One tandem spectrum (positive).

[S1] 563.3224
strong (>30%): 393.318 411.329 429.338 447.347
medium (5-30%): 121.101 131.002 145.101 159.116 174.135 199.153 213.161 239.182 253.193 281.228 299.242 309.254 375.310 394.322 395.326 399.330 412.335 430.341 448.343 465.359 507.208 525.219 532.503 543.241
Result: Tentative composition C28H51O9S+. This scan alone may not settle the call. Observed at 361 s.

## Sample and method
Organism: Mus musculus
Instrument: maXis 4G
Run details: setting: germ-free; material: portal vein blood plasma; extract: methanol; dose: 10x dilution
Project: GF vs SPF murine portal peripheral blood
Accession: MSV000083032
